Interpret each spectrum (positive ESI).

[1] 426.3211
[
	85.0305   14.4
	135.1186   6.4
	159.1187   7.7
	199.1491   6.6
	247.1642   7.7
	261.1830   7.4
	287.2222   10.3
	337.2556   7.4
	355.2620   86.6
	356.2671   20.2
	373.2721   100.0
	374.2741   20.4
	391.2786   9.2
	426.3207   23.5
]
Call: Ion C24H44NO5+, likely [M+NH4]+ of C24H40O5; structure open. Likely class: Steroids and steroid derivatives. A better scan would help confirm this. RT 5.7 min.
Ranked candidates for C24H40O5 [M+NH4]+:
cholic acid, CC(CCC(=O)O)C1CCC2C3C(O)CC4CC(O)CCC4(C)C3CC(O)C12C (9%)
1,3,12-Trihydroxycholan-24-oic acid, CC(CCC(=O)O)C1CCC2C3CCC4CC(O)CC(O)C4(C)C3CC(O)C12C (5%)
1beta,3alpha,7alpha-Trihydroxy-5beta-cholan-24-oic Acid, CC(CCC(=O)O)C1CCC2C3C(O)CC4CC(O)CC(O)C4(C)C3CCC12C (4%)
avicholic acid, CC(CCC(=O)O)C1C(O)CC2C3C(O)CC4CC(O)CCC4(C)C3CCC21C (3%)
not listed (79%)
Assigned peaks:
426.3207: C24H44NO5+ precursor
373.2721: C24H37O3+ (2 H2O + NH3 lost)
355.2620: C24H35O2+ (H9NO3 lost)
287.2222: C16H31O4+
199.1491: C15H19+

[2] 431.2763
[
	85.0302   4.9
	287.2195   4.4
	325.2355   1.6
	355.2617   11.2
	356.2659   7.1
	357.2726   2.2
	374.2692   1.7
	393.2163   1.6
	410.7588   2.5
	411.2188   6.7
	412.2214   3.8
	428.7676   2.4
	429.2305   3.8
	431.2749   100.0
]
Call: Best ion formula, uncertain: C24H40NaO5+. RT 5.8 min.

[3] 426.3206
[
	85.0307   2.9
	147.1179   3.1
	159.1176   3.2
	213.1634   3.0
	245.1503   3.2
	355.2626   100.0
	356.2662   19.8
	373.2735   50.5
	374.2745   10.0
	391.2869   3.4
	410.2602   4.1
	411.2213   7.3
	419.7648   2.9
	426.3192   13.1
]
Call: Ion C24H44NO5+, likely [M+NH4]+ of C24H40O5; structure open. A better scan would help confirm this. RT 5.8 min.
Ranked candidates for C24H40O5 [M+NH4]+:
cholic acid, CC(CCC(=O)O)C1CCC2C3C(O)CC4CC(O)CCC4(C)C3CC(O)C12C (9%)
1,3,12-Trihydroxycholan-24-oic acid, CC(CCC(=O)O)C1CCC2C3CCC4CC(O)CC(O)C4(C)C3CC(O)C12C (5%)
1beta,3alpha,7alpha-Trihydroxy-5beta-cholan-24-oic Acid, CC(CCC(=O)O)C1CCC2C3C(O)CC4CC(O)CC(O)C4(C)C3CCC12C (4%)
avicholic acid, CC(CCC(=O)O)C1C(O)CC2C3C(O)CC4CC(O)CCC4(C)C3CCC21C (3%)
not listed (79%)
Assigned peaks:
426.3192: C24H44NO5+ precursor
373.2735: C24H37O3+ (2 H2O + NH3 lost)
355.2626: C24H35O2+ (H9NO3 lost)

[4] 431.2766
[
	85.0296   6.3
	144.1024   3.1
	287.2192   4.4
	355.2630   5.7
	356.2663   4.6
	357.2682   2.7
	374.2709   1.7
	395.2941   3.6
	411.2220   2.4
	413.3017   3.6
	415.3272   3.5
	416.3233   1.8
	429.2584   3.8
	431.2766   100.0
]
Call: Best ion formula, uncertain: C24H40NaO5+. RT 5.8 min.

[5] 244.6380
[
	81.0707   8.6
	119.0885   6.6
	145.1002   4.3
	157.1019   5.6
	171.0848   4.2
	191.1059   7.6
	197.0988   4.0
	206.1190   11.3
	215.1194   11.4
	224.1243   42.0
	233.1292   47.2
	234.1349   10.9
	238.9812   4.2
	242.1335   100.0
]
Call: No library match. No confident formula. RT 5.8 min.

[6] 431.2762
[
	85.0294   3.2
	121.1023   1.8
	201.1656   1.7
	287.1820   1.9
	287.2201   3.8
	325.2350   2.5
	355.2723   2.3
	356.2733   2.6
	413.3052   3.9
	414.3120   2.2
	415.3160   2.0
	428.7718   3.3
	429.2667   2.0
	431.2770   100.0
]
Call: Best ion formula, uncertain: C24H40NaO5+. A better scan would help confirm this. RT 5.8 min.

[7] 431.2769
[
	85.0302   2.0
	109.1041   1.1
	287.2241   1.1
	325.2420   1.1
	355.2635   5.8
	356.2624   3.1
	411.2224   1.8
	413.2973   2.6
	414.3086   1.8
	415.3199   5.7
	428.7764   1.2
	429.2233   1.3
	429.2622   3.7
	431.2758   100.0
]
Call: Best ion formula, uncertain: C24H40NaO5+. A better scan would help confirm this. RT 5.8 min.

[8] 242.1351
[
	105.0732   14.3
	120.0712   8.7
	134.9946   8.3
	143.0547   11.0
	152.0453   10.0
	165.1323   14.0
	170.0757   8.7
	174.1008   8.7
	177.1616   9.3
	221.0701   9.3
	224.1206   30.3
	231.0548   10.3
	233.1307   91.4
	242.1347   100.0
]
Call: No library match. No confident formula. RT 5.9 min.

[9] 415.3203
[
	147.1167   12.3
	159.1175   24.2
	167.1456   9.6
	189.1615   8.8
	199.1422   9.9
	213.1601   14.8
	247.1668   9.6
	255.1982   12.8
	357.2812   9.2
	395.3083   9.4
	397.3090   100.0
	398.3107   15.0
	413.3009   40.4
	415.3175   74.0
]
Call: Ion formula C27H43O3+; adduct and structure open. A better scan would help confirm this. RT 5.9 min.
Assigned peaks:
415.3175: C27H43O3+ precursor
397.3090: C27H41O2+ (H2O lost)
159.1175: C12H15+
147.1167: C11H15+

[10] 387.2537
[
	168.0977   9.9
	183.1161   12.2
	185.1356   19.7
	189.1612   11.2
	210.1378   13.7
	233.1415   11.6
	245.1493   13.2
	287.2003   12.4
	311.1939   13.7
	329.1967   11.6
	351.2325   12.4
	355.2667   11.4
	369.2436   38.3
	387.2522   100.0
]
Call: Best ion formula, uncertain: C24H35O4+. RT 5.9 min.

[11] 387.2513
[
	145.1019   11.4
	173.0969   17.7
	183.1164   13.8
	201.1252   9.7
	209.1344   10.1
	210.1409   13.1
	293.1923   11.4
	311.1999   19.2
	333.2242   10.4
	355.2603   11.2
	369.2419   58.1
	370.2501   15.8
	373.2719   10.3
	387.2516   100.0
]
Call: Best ion formula, uncertain: C24H35O4+. RT 5.9 min.
Ranked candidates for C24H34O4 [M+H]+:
12alpha-hydroxy-3-oxochola-4,6-dien-24-oate, CC(CCC(=O)O)C1CCC2C3C=CC4=CC(=O)CCC4(C)C3CC(O)C12C (20%)
3,12-Dioxo-5beta-chol-14-en-24-oic Acid, CC(CCC(=O)O)C1CC=C2C3CCC4CC(=O)CCC4(C)C3CC(=O)C21C (8%)
3alpha-Hydroxy-12-oxo-5beta-chola-7,9(11)-dien-24-oic Acid, CC(CCC(=O)O)C1CCC2C3=CCC4CC(O)CCC4(C)C3=CC(=O)C21C (5%)
3,12-Dioxo-5beta-chol-7-en-24-oic Acid, CC(CCC(=O)O)C1CCC2C3=CCC4CC(=O)CCC4(C)C3CC(=O)C21C (3%)
not listed (64%)
Assigned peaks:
387.2516: C24H35O4+ precursor
370.2501: C24H34O3+•
369.2419: C24H33O3+ (H2O lost)
311.1999: C21H27O2+ (C3H8O2 lost)
210.1409: C16H18+•
183.1164: C14H15+
173.0969: C12H13O+
145.1019: C11H13+

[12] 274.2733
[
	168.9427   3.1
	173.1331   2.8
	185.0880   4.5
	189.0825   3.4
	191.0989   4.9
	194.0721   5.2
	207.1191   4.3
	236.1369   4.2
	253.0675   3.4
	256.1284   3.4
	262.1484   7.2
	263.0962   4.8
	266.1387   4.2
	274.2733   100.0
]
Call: Best ion formula, uncertain: C16H36NO2+. RT 6.0 min.

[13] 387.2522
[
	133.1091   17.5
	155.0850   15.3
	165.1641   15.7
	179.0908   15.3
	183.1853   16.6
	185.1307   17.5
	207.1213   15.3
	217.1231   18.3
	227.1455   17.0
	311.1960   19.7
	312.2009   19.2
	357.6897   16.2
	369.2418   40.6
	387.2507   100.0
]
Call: Best ion formula, uncertain: C24H35O4+. Some main peaks are unassigned, so the spectrum may be mixed. RT 6.0 min.

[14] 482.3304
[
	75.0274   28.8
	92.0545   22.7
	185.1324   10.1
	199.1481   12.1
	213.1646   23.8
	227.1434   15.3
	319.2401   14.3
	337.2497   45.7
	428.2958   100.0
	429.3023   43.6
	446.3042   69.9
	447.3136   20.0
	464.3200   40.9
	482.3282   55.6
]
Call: Tentatively CSCCNC(=O)CCC(C)C1CCC2C3C(O)CC4CC(O)CCC4(C)C3CC(O)C12C or a related isomer (C27H47NO4S, [M+H]+). Likely class: Steroids and steroid derivatives. RT 6.0 min.
Ranked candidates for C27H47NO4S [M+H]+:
CSCCNC(=O)CCC(C)C1CCC2C3C(O)CC4CC(O)CCC4(C)C3CC(O)C12C (41%)
CSCCNC(=O)CCC(C)C1CCC2C3C(O)C(O)C4CC(O)CCC4(C)C3CCC12C (12%)
not listed (47%)
Assigned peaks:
482.3282: C27H48NO4S+ precursor
464.3200: C27H46NO3S+ (H2O lost)
447.3136: C27H45NO2S+•
429.3023: C24H45O4S+ (C3H3N lost)
428.2958: C27H42NOS+ (3 H2O lost)
319.2401: C24H31+
227.1434: C16H19O+
213.1646: C16H21+
199.1481: C15H19+
185.1324: C14H17+

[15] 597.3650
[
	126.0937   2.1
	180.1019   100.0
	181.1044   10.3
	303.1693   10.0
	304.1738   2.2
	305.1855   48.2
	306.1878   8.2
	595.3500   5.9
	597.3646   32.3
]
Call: Likely Stercobilinogen, CCC1C(=O)NC(Cc2[nH]c(Cc3[nH]c(CC4NC(=O)C(C)C4CC)c(C)c3CCC(=O)O)c(CCC(=O)O)c2C)C1C (C33H48N4O6, [M+H]+). Likely class: Tetrapyrroles and derivatives. RT 6.0 min.
Ranked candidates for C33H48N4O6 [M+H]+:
Stercobilinogen, CCC1C(=O)NC(Cc2[nH]c(Cc3[nH]c(CC4NC(=O)C(C)C4CC)c(C)c3CCC(=O)O)c(CCC(=O)O)c2C)C1C (72%)
not listed (28%)
Assigned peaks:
597.3646: C33H49N4O6+ precursor
305.1855: C17H25N2O3+
303.1693: C17H23N2O3+
180.1019: C10H14NO2+

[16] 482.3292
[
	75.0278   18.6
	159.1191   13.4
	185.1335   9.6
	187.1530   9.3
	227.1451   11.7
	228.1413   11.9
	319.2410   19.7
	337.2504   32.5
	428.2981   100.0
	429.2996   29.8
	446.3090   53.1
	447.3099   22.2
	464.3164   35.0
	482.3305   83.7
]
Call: Tentatively CSCCNC(=O)CCC(C)C1CCC2C3C(O)CC4CC(O)CCC4(C)C3CC(O)C12C or a related isomer (C27H47NO4S, [M+H]+). RT 6.0 min.
Ranked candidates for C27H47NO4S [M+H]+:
CSCCNC(=O)CCC(C)C1CCC2C3C(O)CC4CC(O)CCC4(C)C3CC(O)C12C (41%)
CSCCNC(=O)CCC(C)C1CCC2C3C(O)C(O)C4CC(O)CCC4(C)C3CCC12C (12%)
not listed (47%)
Assigned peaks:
482.3305: C27H48NO4S+ precursor
464.3164: C27H46NO3S+ (H2O lost)
446.3090: C27H44NO2S+ (2 H2O lost)
428.2981: C27H42NOS+ (3 H2O lost)
337.2504: C24H33O+
319.2410: C24H31+
228.1413: C12H22NOS+
227.1451: C13H23OS+
159.1191: C9H19S+

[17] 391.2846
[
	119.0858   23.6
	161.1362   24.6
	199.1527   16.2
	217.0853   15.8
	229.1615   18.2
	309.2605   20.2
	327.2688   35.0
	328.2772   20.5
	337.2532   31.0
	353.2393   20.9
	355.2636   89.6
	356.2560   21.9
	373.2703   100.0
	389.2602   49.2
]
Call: Ion formula C24H39O4+; adduct and structure open. RT 6.1 min.

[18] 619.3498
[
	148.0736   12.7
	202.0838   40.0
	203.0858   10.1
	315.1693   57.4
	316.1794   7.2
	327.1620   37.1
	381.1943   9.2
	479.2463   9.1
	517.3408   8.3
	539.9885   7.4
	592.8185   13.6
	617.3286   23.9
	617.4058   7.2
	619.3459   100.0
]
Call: Tentatively Stercobilinogen, CCC1C(=O)NC(Cc2[nH]c(Cc3[nH]c(CC4NC(=O)C(C)C4CC)c(C)c3CCC(=O)O)c(CCC(=O)O)c2C)C1C (C33H48N4O6, [M+Na]+). A better scan would help confirm this. RT 6.1 min.
Ranked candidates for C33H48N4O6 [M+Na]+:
Stercobilinogen, CCC1C(=O)NC(Cc2[nH]c(Cc3[nH]c(CC4NC(=O)C(C)C4CC)c(C)c3CCC(=O)O)c(CCC(=O)O)c2C)C1C (60%)
not listed (40%)
Assigned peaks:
619.3459: C33H48N4NaO6+ precursor
381.1943: C24H26N2NaO+
202.0838: C10H13NNaO2+
148.0736: C7H11NNaO+

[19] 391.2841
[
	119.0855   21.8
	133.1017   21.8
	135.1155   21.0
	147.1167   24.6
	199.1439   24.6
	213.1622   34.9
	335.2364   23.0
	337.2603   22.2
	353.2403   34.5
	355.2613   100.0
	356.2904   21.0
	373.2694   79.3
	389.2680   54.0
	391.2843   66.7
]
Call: Ion formula C24H39O4+; adduct and structure open. RT 6.1 min.

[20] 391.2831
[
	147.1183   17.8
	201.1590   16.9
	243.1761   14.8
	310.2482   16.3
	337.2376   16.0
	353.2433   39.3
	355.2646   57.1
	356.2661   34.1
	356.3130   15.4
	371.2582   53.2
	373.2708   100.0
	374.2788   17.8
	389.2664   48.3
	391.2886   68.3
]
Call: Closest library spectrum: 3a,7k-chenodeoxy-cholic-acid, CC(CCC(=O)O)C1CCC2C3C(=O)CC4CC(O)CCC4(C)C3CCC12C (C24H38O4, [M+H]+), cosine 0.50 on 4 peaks; too weak to name it. Ranked ion formulas (unconfirmed): C24H39O4+ (score 0.93, explains 53%). If C24H39O4+: assigned ions: 373.2708 C24H37O3+, 355.2646 C24H35O2+, 337.2376 C20H33O4+. RT 6.1 min.

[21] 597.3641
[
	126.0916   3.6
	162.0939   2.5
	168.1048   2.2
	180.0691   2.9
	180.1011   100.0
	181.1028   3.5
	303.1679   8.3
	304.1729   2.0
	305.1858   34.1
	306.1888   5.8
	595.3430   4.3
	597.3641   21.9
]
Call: Likely Stercobilinogen, CCC1C(=O)NC(Cc2[nH]c(Cc3[nH]c(CC4NC(=O)C(C)C4CC)c(C)c3CCC(=O)O)c(CCC(=O)O)c2C)C1C (C33H48N4O6, [M+H]+). Likely class: Tetrapyrroles and derivatives. RT 6.1 min.
Ranked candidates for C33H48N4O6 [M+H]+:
Stercobilinogen, CCC1C(=O)NC(Cc2[nH]c(Cc3[nH]c(CC4NC(=O)C(C)C4CC)c(C)c3CCC(=O)O)c(CCC(=O)O)c2C)C1C (70%)
not listed (30%)
Assigned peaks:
597.3641: C33H49N4O6+ precursor
305.1858: C17H25N2O3+
180.1011: C10H14NO2+

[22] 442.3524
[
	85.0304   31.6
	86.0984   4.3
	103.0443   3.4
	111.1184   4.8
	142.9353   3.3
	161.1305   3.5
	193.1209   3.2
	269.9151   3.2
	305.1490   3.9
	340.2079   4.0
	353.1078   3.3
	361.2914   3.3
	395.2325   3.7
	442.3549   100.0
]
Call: Best ion formula, uncertain: C25H48NO5+. RT 6.2 min.

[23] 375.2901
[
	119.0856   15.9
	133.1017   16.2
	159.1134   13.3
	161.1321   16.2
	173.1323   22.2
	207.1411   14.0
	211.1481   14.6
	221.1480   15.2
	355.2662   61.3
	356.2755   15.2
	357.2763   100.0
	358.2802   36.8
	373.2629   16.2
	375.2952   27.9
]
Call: Ion formula C24H39O3+; adduct and structure open. RT 6.2 min.

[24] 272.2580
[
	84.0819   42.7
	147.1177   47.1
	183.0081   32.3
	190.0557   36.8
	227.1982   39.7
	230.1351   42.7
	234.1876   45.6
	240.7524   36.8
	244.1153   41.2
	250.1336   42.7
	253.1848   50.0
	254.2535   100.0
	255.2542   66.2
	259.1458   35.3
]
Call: Best ion formula, uncertain: C16H34NO2+. Some main peaks are unassigned, so the spectrum may be mixed. RT 6.2 min.

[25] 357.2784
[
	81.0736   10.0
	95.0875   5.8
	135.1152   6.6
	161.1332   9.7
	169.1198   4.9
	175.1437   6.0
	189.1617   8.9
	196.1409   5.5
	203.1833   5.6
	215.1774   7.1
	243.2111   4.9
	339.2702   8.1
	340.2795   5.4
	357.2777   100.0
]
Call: Best ion formula, uncertain: C24H37O2+. RT 6.2 min.

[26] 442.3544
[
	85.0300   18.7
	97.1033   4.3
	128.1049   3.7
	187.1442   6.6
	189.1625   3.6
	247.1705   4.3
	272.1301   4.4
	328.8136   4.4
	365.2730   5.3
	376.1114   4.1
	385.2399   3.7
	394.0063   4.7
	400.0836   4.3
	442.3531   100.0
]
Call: Best ion formula, uncertain: C25H48NO5+. A better scan would help confirm this. RT 6.3 min.

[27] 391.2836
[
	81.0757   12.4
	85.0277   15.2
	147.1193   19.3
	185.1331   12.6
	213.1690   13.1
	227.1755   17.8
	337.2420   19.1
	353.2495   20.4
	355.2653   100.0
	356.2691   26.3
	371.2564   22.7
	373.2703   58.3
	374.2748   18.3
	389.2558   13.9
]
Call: Ion formula C24H39O4+; adduct and structure open. A better scan would help confirm this. RT 6.3 min.

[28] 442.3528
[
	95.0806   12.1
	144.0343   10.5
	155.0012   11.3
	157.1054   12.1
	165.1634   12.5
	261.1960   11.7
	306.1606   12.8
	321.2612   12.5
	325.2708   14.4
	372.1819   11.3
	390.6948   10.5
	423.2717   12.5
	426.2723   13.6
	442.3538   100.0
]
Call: Best ion formula, uncertain: C25H48NO5+. A better scan would help confirm this. RT 6.3 min.

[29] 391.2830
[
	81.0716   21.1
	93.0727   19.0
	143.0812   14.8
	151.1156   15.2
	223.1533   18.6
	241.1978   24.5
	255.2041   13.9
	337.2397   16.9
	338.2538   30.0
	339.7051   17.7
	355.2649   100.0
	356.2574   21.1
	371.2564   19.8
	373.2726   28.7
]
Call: Ion formula C24H39O4+; adduct and structure open. Some main peaks are unassigned, so the spectrum may be mixed. RT 6.3 min.

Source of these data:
Organism: Mus musculus
MS platform: maXis
Preparation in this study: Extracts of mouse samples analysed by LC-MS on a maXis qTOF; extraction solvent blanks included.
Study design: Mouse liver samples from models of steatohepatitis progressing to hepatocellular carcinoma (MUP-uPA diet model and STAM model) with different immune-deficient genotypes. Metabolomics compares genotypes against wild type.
Sample: model: STAM; genotype: Iga knockout
Data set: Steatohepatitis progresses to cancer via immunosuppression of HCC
Keywords: HCC, NAFLD, NASH
MassIVE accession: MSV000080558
